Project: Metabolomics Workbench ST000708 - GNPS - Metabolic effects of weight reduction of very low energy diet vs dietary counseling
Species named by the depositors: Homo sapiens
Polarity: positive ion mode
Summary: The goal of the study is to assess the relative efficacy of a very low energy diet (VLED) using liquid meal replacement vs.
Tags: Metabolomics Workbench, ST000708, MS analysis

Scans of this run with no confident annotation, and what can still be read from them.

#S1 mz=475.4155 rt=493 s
strong (>30%): 107.049 [C7H7O+] 149.059 [C9H9O2+] 167.070 [C9H11O3+] 419.353 [C27H47O3+ loss of C4H8] 475.415 [C31H55O3+ (precursor)]
medium (5-30%): 121.063 163.112 [C11H15O+] 205.121 [C13H17O2+]
weak (<5%): 251.047 363.171
Result: Tentatively octadecyl 3-(3-tert-butyl-4-hydroxyphenyl)propanoate, CCCCCCCCCCCCCCCCCCOC(=O)CCc1ccc(O)c(C(C)(C)C)c1 or a related isomer (C31H54O3, [M+H]+). Likely class: Fatty Acyls. Confidence 0.58.
Ranked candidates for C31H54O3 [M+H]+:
0.58 octadecyl 3-(3-tert-butyl-4-hydroxyphenyl)propanoate, CCCCCCCCCCCCCCCCCCOC(=O)CCc1ccc(O)c(C(C)(C)C)c1
0.06 tetradecyl 3-(3,5-ditert-butyl-4-hydroxyphenyl)propanoate, CCCCCCCCCCCCCCOC(=O)CCc1cc(C(C)(C)C)c(O)c(C(C)(C)C)c1
0.04 octadecan-2-yl 3-(3-tert-butyl-4-hydroxyphenyl)propanoate, CCCCCCCCCCCCCCCCC(C)OC(=O)CCc1ccc(O)c(C(C)(C)C)c1
0.04 octadecyl 3-(2-tert-butyl-4-hydroxyphenyl)propanoate, CCCCCCCCCCCCCCCCCCOC(=O)CCc1ccc(O)cc1C(C)(C)C
0.28 something else

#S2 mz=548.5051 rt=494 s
strong (>30%): 149.059 [C9H9O2+] 167.070 [C9H11O3+] 419.352 [C27H47O3+] 475.415 [C31H55O3+ loss of C4H11N] 548.504 [C35H66NO3+ (precursor)]
medium (5-30%): 107.049 [C7H7O+] 163.111 [C11H15O+] 205.122 [C13H17O2+] 219.174 [C15H23O+] 531.478 [C35H63O3+ loss of NH3]
Result: Likely Irganox 1076, CCCCCCCCCCCCCCCCCCOC(=O)CCc1cc(C(C)(C)C)c(O)c(C(C)(C)C)c1 or a close isomer (C35H62O3, [M+NH4]+). Likely class: Fatty Acyls. Confidence 0.87.
Ranked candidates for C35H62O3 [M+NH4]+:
0.39 Irganox 1076, CCCCCCCCCCCCCCCCCCOC(=O)CCc1cc(C(C)(C)C)c(O)c(C(C)(C)C)c1
0.03 octadecyl 3-(2,3-ditert-butyl-4-hydroxyphenyl)propanoate, CCCCCCCCCCCCCCCCCCOC(=O)CCc1ccc(O)c(C(C)(C)C)c1C(C)(C)C
0.58 something else

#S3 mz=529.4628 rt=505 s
strong (>30%): 529.462 [C35H61O3+ (precursor)]
medium (5-30%): 147.043 [C9H7O2+] 165.054 [C9H9O3+] 203.106 [C13H15O2+] 219.166 221.118 [C13H17O3+] 259.167 473.407
weak (<5%): 149.068 163.118 188.084 235.170 [C15H23O2+] 277.178 [C17H25O3+] 277.189 473.424 487.439
Result: Tentatively CCCCCCCCCCCCCCCCCCOC(=O)C=Cc1cc(C(C)(C)C)c(O)c(C(C)(C)C)c1 or a related isomer (C35H60O3, [M+H]+). This scan alone may not settle the call. Confidence 0.62.
Ranked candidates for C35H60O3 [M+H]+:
0.62 CCCCCCCCCCCCCCCCCCOC(=O)C=Cc1cc(C(C)(C)C)c(O)c(C(C)(C)C)c1
0.38 something else

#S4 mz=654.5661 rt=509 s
strong (>30%): 654.565
medium (5-30%): 355.283 [C21H39O4+] 381.295 383.319 409.330 [C25H45O4+] 549.488 [C35H65O4+] 636.631
weak (<5%): 283.260 353.264 437.368 467.414 521.474 [C37H61O+] 577.517 [C37H69O4+ loss of C2H7NO2] 606.611 637.550 644.592 652.562
Result: Best ion formula, uncertain: C39H76NO6+.

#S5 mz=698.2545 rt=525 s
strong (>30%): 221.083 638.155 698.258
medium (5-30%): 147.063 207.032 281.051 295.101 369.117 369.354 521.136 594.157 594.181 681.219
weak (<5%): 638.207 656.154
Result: Likely siloxane background ion. This scan alone may not settle the call. Confidence 0.93.

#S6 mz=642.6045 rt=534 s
strong (>30%): 607.566 [C39H75O4+ loss of H2O + NH3]
medium (5-30%): 341.306 [C21H41O3+] 642.599 [C39H80NO5+ (precursor)]
Result: Best ion formula, uncertain: C39H80NO5+.

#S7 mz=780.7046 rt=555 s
strong (>30%): 577.519 [C37H69O4+] 640.621 [C40H82NO4+] 745.630
medium (5-30%): 88.113 223.042 474.347 475.326 523.469 [C33H63O4+] 549.485 [C35H65O4+] 551.492 679.619 [C43H83O5+] 698.594 720.541 721.476 727.590 762.552 763.638
weak (<5%): 549.514
Result: Best ion formula, uncertain: C48H94NO6+. Likely class: Glycerolipids. This scan alone may not settle the call. Confidence 0.88.

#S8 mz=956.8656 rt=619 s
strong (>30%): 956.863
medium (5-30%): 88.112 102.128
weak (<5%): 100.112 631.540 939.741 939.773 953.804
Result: Best ion formula, uncertain: C61H114NO6+. This scan alone may not settle the call. Confidence 0.70.

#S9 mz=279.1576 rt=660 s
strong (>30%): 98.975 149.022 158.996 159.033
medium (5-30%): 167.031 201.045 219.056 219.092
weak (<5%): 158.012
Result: Probably not a sample metabolite as such: calcium adduct ion, CaC10H27N2O4+. Confidence 0.73.

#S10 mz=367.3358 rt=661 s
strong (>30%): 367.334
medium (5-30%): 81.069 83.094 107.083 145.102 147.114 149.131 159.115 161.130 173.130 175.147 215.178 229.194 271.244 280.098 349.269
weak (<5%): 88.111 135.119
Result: The ion is C27H43+.

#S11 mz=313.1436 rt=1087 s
strong (>30%): 91.054 [C7H7+] 149.022 313.144 [C19H21O4+ (precursor)]
medium (5-30%): 205.085 [C12H13O3+]
weak (<5%): 192.900 239.066 271.932
Result: The ion is C19H21O4+. Likely class: Benzene and substituted derivatives. This scan alone may not settle the call. Confidence 0.98.

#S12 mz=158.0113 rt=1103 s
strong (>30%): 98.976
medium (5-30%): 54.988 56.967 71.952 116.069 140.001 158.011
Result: Likely inorganic or metal-containing ion. Confidence 0.80.

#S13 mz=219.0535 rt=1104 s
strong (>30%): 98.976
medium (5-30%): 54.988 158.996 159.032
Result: Likely metal adduct ion. Confidence 0.60.

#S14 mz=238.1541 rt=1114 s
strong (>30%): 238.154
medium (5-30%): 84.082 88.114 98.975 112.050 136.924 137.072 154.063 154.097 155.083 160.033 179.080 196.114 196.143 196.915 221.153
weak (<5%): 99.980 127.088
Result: Losses from the precursor: C2H2O to 196.143, C3H9N to 179.080. Low-mass fragments fit 112.050 C4H6N3O+. No confident formula. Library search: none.
